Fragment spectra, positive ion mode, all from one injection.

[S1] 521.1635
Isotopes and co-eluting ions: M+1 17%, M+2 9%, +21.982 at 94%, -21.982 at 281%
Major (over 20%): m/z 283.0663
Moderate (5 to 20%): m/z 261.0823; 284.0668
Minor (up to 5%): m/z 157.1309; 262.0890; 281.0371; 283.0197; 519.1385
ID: Tentative formulas, best first: C24H30N2O9P+ 0.09. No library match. Retention time: 82 s. Energy setting: 39.

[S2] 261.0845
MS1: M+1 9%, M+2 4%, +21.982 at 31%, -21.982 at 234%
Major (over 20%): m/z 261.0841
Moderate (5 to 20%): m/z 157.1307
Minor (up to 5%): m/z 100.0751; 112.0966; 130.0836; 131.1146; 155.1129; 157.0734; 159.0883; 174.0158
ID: Composition C8H18N2NaO4S+; not identified further. A better scan would help confirm this. Retention time: 89 s. Energy setting: 18.

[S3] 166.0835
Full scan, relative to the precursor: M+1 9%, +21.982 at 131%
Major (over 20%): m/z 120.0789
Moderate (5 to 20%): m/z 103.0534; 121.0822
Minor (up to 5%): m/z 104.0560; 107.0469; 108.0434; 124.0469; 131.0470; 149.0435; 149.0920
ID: Composition C9H12NO2+; not identified further. Retention time: 90 s. Energy setting: 11.
Fragment ions: 120.0789 = C8H10N+ (loss of CH2O2); 103.0534 = C8H7+ (loss of CH5NO2)
Chance of each structure: Cinnamic acid, O=C(O)C=Cc1ccccc1 as [M+NH4]+, p=0.30; Phenylalanine, NC(Cc1ccccc1)C(=O)O as [M+H]+, p=0.08; not listed, p=0.62

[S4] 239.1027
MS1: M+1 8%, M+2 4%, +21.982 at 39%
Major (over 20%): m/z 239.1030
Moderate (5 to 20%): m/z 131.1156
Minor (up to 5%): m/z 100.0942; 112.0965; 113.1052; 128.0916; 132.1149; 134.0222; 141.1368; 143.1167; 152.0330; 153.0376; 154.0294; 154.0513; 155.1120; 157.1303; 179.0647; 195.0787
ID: Composition C8H19N2O4S+; not identified further. A better scan would help confirm this. Retention time: 93 s. Energy setting: 17.

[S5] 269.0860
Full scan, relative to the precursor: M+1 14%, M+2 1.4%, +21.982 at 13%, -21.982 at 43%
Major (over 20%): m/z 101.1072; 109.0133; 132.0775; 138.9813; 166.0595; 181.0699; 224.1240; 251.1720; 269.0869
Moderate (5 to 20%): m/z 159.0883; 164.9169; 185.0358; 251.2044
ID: Tentative composition C13H14N2NaO3+. A better scan would help confirm this. Retention time: 93 s. Energy setting: 19.

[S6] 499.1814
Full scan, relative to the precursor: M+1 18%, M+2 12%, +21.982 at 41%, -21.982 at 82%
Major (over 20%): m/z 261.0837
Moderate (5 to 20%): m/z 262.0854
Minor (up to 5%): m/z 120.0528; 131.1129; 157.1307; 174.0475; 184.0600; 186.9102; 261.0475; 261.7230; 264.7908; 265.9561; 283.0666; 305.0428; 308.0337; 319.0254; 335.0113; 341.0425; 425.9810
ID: Tentative composition C16H36N4NaO8S2+. Retention time: 94 s. Energy setting: 37.

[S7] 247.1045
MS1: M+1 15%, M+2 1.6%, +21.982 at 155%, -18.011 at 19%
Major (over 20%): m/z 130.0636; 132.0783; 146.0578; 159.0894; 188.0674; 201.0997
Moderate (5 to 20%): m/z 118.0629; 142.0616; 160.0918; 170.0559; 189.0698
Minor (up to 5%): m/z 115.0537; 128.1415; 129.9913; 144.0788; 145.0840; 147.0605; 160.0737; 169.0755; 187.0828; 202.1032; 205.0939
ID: Tentative composition C13H15N2O3+. This ion alone may not settle the call. Retention time: 97 s. Energy setting: 17.3.
Fragment ions: 201.0997 = C12H13N2O+ (loss of CH2O2); 160.0737 = C10H10NO+ (loss of C3H5NO2); 159.0894 = C10H11N2+ (loss of C3H4O3); 130.0636 = C9H8N+ (loss of C4H7NO3)

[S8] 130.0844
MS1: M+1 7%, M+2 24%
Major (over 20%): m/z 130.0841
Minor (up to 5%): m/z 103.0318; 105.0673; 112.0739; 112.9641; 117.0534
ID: Losses from the precursor: H2O to 112.0739. No confident formula. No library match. Retention time: 97 s. Energy setting: 8.

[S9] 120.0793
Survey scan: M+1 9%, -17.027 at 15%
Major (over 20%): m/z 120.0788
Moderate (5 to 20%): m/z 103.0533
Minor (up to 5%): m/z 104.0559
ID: Tentative composition C8H10N+. Retention time: 98 s. Energy setting: 7.
Fragment ions: 120.0788 = C8H10N+ (precursor); 103.0533 = C8H7+ (loss of NH3)

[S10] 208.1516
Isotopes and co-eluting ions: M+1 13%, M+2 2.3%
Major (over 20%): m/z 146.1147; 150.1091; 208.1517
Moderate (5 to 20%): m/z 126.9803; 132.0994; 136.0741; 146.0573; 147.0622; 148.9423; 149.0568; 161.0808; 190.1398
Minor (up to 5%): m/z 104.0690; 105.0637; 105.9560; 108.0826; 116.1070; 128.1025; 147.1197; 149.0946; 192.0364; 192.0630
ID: Tentative composition C9H22NO4+. The call may need more than this one scan. Much of the strong signal is not assigned to this ion. Retention time: 98 s. Energy setting: 14.

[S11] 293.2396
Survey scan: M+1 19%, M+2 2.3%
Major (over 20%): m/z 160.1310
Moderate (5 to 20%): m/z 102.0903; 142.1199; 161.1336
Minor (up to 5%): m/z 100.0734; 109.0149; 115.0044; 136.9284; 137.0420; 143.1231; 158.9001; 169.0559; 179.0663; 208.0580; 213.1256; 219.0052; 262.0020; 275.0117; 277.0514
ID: Tentatively Edetol, CC(O)CN(CCN(CC(C)O)CC(C)O)CC(C)O (C14H32N2O4, [M+H]+). A better scan would help confirm this. Retention time: 98 s. Energy setting: 21.
Fragment ions: 160.1310 = C8H18NO2+ (loss of C6H15NO2); 102.0903 = C5H12NO+ (loss of C9H21NO3)
Chance of each structure for C14H32N2O4 [M+H]+: Edetol, CC(O)CN(CCN(CC(C)O)CC(C)O)CC(C)O, p=0.57; OCCCN(CCCO)CCN(CCCO)CCCO, p=0.08; not listed, p=0.35

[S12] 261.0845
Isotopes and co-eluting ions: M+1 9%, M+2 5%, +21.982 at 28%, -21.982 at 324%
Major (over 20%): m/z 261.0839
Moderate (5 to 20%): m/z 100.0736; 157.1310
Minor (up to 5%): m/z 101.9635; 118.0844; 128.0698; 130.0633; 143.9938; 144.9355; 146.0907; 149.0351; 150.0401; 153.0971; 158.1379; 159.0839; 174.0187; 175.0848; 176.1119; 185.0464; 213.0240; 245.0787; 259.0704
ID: Losses from the precursor: C3H2O3 to 175.0848. Fragments with one fitting formula: 146.0907 C5H12N3O2+, 130.0633 C9H8N+, 128.0698 C6H10NO2+, 118.0844 C5H12NO2+. Often a marker: 130.0633 (indole methylene); isomers are possible. No confident formula. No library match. Retention time: 101 s. Energy setting: 18.

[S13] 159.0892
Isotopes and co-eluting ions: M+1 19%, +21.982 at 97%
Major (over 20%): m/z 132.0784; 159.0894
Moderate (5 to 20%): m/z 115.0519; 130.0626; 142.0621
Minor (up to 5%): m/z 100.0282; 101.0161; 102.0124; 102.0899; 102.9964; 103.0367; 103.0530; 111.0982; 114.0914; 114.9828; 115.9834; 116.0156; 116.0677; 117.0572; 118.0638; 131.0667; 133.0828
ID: Losses from the precursor: NH3 to 142.0621, HCN to 132.0784. Fragments with one fitting formula: 118.0638 C8H8N+. No confident formula. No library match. Retention time: 101 s. Energy setting: 10.

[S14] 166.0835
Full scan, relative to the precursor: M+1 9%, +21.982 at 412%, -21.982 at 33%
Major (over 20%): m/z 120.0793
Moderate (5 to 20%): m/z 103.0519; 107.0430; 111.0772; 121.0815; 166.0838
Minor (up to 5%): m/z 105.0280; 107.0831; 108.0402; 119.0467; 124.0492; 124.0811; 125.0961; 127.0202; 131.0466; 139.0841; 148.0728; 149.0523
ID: Tentative composition C7H13NNaO2+. This ion alone may not settle the call. Retention time: 102 s. Energy setting: 11.

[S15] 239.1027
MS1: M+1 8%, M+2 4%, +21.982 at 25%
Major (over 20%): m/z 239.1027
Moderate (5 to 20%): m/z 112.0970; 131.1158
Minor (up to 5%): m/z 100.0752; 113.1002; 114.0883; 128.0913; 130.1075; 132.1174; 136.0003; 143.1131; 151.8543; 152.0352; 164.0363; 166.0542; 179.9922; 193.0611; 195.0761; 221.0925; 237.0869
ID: Likely 4-(2-Hydroxyethyl)-1-piperazineethanesulfonic acid, O=S(=O)(O)CCN1CCN(CCO)CC1 (C8H18N2O4S, [M+H]+). A better scan would help confirm this. Retention time: 105 s. Energy setting: 17.
Fragment ions: 239.1027 = C8H19N2O4S+ (precursor); 221.0925 = C8H17N2O3S+ (loss of H2O); 164.0363 = C5H10NO3S+ (loss of C3H9NO); 131.1158 = C6H15N2O+ from *N1CCN(CCO)CC1; 100.0752 = C5H10NO+ (loss of C3H9NO3S)
Chance of each structure for C8H18N2O4S [M+H]+: 4-(2-Hydroxyethyl)-1-piperazineethanesulfonic acid, O=S(=O)(O)CCN1CCN(CCO)CC1, p=0.74; not listed, p=0.26

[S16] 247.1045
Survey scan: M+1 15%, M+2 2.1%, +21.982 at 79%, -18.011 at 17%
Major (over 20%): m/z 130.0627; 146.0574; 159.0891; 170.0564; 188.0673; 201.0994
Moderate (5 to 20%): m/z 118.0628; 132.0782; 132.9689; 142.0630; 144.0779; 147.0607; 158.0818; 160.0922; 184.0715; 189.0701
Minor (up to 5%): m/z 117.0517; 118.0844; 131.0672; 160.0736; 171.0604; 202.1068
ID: Tentative composition C13H15N2O3+. The call may need more than this one scan. Retention time: 105 s. Energy setting: 17.3.

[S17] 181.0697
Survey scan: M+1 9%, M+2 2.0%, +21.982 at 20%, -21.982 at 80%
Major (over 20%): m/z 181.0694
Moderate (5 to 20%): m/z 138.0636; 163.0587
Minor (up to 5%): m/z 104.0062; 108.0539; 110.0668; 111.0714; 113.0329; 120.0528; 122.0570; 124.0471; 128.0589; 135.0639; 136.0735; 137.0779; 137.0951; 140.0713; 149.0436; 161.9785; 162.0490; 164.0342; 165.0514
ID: Composition C7H9N4O2+; not identified further. A better scan would help confirm this. Retention time: 105 s. Energy setting: 12.

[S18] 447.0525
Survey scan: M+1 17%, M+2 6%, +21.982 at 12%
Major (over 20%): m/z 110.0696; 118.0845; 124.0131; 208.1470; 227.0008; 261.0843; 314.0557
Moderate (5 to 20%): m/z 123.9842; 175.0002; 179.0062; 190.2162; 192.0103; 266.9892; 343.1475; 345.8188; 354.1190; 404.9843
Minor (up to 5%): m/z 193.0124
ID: Fragments with one fitting formula: 118.0845 C5H12NO2+, 110.0696 C5H8N3+. Often a marker: 110.0696 (histidine immonium); isomers are possible. No confident formula. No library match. Retention time: 106 s. Energy setting: 33.3.

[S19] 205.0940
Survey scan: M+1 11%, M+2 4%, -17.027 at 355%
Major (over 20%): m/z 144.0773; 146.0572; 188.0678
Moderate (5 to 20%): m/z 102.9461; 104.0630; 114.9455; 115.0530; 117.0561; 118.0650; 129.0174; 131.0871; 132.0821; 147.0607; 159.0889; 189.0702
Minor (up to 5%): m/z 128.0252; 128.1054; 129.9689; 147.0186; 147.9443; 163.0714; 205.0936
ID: Losses from the precursor: NH3 to 188.0678, CH2O2 to 159.0889. Fragments with one fitting formula: 115.0530 C9H7+. Tentative formulas, best first: C9H14N2NaO2+ 0.22. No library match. Retention time: 109 s. Energy setting: 14.

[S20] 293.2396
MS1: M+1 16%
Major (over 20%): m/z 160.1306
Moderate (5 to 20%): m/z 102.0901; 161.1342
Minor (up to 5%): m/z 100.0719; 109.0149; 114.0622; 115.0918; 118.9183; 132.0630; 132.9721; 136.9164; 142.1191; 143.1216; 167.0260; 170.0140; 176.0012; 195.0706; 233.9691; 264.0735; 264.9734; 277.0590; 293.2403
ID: Tentative composition C14H33N2O4+. A better scan would help confirm this. Much of the strong signal is not assigned to this ion. Retention time: 110 s. Energy setting: 21.

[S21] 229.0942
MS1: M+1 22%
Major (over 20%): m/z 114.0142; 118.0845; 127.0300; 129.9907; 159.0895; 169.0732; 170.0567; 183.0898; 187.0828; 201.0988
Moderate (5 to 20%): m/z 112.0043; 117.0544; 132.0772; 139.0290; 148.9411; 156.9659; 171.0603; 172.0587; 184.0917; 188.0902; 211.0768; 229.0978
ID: Composition C13H13N2O2+; not identified further. A better scan would help confirm this. Much of the strong signal is not assigned to this ion. Retention time: 110 s. Energy setting: 16.

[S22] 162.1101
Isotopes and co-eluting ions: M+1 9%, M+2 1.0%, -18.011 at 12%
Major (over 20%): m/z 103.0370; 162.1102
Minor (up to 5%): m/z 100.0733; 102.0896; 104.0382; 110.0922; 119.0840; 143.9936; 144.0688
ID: Losses from the precursor: C3H9N to 103.0370, C2H4O2 to 102.0896. No confident formula. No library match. Retention time: 113 s. Energy setting: 10.5.

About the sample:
Organism or sample type: Homo sapiens
Instrument: Agilent 6550 QTOF
Sample metadata: material: follicular fluid; method: RPLC positive mode; sample source: Follicular fluid; fertility status: Control
Project: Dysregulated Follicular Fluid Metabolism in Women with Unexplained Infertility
